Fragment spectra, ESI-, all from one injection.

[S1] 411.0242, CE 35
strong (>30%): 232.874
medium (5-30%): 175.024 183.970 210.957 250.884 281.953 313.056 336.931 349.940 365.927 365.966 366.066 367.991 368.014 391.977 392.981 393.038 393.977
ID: Likely inorganic or metal-containing ion.

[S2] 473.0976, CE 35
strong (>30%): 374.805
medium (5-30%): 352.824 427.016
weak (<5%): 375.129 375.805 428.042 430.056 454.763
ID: Likely inorganic or metal-containing ion.

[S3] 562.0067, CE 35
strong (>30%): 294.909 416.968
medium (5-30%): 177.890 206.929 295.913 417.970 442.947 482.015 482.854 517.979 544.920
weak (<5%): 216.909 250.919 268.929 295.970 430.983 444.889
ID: Likely inorganic or metal-containing ion.

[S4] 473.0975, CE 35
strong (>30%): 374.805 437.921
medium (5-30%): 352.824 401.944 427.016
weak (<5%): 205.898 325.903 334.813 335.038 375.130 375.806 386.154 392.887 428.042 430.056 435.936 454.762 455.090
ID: Likely inorganic or metal-containing ion.

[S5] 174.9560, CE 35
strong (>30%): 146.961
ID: Likely inorganic or metal-containing ion.

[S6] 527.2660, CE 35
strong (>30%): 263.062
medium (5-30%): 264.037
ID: Best ion formula, uncertain: C30H39O8-. A better scan would help confirm this. Some main peaks are unassigned, so the spectrum may be mixed.

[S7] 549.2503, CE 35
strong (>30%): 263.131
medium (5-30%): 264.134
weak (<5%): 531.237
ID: Best ion formula, uncertain: C30H38NaO8-. Another ion of the same compound would help confirm this.

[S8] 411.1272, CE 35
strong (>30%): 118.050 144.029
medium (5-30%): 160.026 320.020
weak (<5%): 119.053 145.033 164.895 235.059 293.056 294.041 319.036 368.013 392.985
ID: Likely N6-Threonylcarbamoyladenosine, CC(O)C(NC(=O)Nc1ncnc2c1ncn2C1OC(CO)C(O)C1O)C(=O)O or a close isomer (C15H20N6O8, [M-H]-).
Possible structures for C15H20N6O8 [M-H]- (probability): 0.44 N6-Threonylcarbamoyladenosine, CC(O)C(NC(=O)Nc1ncnc2c1ncn2C1OC(CO)C(O)C1O)C(=O)O; 0.03 CC(O)C(NC(=O)Nc1ncnc2c1ncn2C1(CO)OCC(O)C1O)C(=O)O; 0.53 none of these
Fragment ions: 144.029 = C5H6NO4-; 118.050 = C4H8NO3-

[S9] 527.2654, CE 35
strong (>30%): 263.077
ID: Best ion formula, uncertain: C30H39O8-.
Fragment ions: 263.077 = C10H15O8-

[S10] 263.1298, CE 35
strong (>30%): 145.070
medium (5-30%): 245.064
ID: Best ion formula, uncertain: C15H19O4-. Some main peaks are unassigned, so the spectrum may be mixed.

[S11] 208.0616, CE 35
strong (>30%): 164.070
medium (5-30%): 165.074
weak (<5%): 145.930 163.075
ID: C10H10NO4-; most likely C10H11NO4 as [M-H]-. No structure assigned.

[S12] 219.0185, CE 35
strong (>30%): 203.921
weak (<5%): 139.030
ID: Likely inorganic or metal-containing ion.

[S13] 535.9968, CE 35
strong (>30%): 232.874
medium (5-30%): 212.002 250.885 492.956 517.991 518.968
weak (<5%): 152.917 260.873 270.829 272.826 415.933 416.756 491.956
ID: Likely inorganic or metal-containing ion.

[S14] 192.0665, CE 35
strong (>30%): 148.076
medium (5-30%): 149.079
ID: C10H10NO3-; most likely C10H11NO3 as [M-H]-. No structure assigned.
Possible structures for C10H11NO3 [M-H]- (probability): 0.26 3-Methylhippuric acid, Cc1cccc(C(=O)NCC(=O)O)c1; 0.05 actarit, CC(=O)Nc1ccc(CC(=O)O)cc1; 0.69 none of these
Fragment ions: 148.076 = C9H10NO- (CO2 lost)

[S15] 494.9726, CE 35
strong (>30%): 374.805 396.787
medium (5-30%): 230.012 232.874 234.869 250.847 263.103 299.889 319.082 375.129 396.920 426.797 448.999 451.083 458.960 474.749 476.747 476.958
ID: Likely inorganic or metal-containing ion.
